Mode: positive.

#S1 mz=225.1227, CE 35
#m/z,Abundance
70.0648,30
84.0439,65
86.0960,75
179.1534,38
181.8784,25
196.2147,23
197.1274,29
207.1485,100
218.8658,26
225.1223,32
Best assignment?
Tentative composition C11H17N2O3+. The spectrum may be mixed. Eluted at 192 s.

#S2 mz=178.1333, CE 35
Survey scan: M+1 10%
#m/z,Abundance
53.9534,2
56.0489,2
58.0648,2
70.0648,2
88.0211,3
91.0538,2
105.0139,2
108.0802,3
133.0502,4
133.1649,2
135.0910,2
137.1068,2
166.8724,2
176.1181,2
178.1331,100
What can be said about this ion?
Ion formula C10H16N3+; adduct and structure open. (p = 0.91). Eluted at 196 s.
Peak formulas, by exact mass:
178.1331 precursor
137.1068 C8H13N2+ loss of C2H3N
135.0910 C8H11N2+ loss of C2H5N
108.0802 C7H10N+ loss of C3H6N2
91.0538 C7H7+ loss of C3H9N3
70.0648 C4H8N+ loss of C6H8N2
58.0648 C3H8N+ loss of C7H8N2
56.0489 C3H6N+ loss of C7H10N2

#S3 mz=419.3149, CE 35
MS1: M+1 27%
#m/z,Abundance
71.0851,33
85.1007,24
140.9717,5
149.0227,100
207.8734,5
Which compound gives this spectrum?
Likely Diisononyl phthalate, CC(C)CCCCCCOC(=O)c1ccccc1C(=O)OCCCCCCC(C)C or a close isomer (C26H42O4, [M+H]+). (p = 0.83). Eluted at 196 s.
Peak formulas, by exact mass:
149.0227 C8H5O3+
85.1007 C6H13+
71.0851 C5H11+
Ranked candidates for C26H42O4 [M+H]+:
Diisononyl phthalate, CC(C)CCCCCCOC(=O)c1ccccc1C(=O)OCCCCCCC(C)C (0.21)
Bis(3,5,5-trimethylhexyl) phthalate, CC(CCOC(=O)c1ccccc1C(=O)OCCC(C)CC(C)(C)C)CC(C)(C)C (0.09)
bis(2,4-dimethylheptyl) benzene-1,2-dicarboxylate, CCCC(C)CC(C)COC(=O)c1ccccc1C(=O)OCC(C)CC(C)CCC (0.05)
Dinonyl phthalate, CCCCCCCCCOC(=O)c1ccccc1C(=O)OCCCCCCCCC (0.04)
other (0.61)

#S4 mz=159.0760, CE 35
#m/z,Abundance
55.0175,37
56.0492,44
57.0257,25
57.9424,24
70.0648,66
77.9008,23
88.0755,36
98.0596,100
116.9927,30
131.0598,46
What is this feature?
No annotation. The spectrum may be mixed. Eluted at 196 s.

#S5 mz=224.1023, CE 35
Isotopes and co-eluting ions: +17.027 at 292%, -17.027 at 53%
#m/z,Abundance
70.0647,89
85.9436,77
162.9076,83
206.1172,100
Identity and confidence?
Ion formula C10H14N3O3+; adduct and structure open. This scan alone may not settle the call. Much of the strong signal is not assigned to this ion. Eluted at 196 s.

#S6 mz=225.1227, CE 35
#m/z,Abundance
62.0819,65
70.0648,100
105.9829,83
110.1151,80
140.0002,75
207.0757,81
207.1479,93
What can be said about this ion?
Tentative composition C11H17N2O3+. Much of the strong signal is not assigned to this ion. The spectrum may be mixed. Eluted at 197 s.

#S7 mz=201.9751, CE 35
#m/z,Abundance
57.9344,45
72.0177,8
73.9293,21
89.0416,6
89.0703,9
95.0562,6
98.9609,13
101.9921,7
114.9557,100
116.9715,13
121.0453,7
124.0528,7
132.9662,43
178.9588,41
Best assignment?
Reads as inorganic or metal-containing ion. (p = 0.80) The spectrum may be mixed. Eluted at 198 s.

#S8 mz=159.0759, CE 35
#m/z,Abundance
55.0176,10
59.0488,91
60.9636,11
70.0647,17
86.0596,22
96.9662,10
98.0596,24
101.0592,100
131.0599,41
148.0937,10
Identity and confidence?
Unknown. The spectrum may be mixed. Eluted at 199 s.

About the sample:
Organism or sample type: Homo sapiens
MS platform: Obitrap ID-X Tribrid
Study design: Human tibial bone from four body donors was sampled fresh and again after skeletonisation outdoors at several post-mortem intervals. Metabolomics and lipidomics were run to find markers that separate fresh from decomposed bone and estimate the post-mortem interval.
Clinical group: deceased body donor
Time: 834 days post-mortem
Decomposition stage: Skeletonised
Material: tibial bone
Method: HILIC, positive ESI, metabolomics
Project: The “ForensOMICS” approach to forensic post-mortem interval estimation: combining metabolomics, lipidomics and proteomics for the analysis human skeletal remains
